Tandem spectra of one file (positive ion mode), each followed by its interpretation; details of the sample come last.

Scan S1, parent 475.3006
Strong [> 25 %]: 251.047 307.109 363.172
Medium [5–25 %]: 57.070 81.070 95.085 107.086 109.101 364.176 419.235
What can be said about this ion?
Tentatively bis(2,4-ditert-butylphenyl) hydrogen phosphate, CC(C)(C)c1ccc(OP(=O)(O)Oc2ccc(C(C)(C)C)cc2C(C)(C)C)c(C(C)(C)C)c1 (C28H43O4P, [M+H]+). RT 347 s.
Possible structures for C28H43O4P [M+H]+ (probability): 0.56 bis(2,4-ditert-butylphenyl) hydrogen phosphate, CC(C)(C)c1ccc(OP(=O)(O)Oc2ccc(C(C)(C)C)cc2C(C)(C)C)c(C(C)(C)C)c1; 0.44 something else
Peak assignments: 57.070 = C4H9+; 81.070 = C6H9+; 95.085 = C7H11+; 107.086 = C8H11+; 109.101 = C8H13+; 251.047 = C12H12O4P+; 307.109 = C16H20O4P+; 363.172 = C20H28O4P+; 419.235 = C24H36O4P+ (loss of C4H8)

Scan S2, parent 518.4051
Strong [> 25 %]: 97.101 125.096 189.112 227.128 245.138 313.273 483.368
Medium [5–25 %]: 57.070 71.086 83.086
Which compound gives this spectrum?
Tentative composition C28H56NO7+. RT 347 s.
Peak assignments: 57.070 = C4H9+; 71.086 = C5H11+; 83.086 = C6H11+; 97.101 = C7H13+; 125.096 = C8H13O+; 189.112 = C9H17O4+; 227.128 = C12H19O4+; 245.138 = C12H21O5+; 313.273 = C19H37O3+; 483.368 = C28H51O6+ (loss of H2O + NH3)

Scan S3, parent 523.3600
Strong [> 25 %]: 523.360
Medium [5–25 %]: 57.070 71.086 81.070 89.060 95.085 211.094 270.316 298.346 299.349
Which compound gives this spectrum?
Tentative composition C28H52NaO7+. RT 348 s.
Peak assignments: 57.070 = C4H9+; 71.086 = C5H11+; 81.070 = C6H9+; 95.085 = C7H11+; 211.094 = C9H16NaO4+; 523.360 = C28H52NaO7+ precursor

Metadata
Source: Homo sapiens
Instrument: Q Exactive
Material: vagina
Clinical group: healthy
Method: C18 positive ESI, Q Exactive
Extract: ethanol-water (9:1)
Project: Amerindians UrbanizationGradient
MassIVE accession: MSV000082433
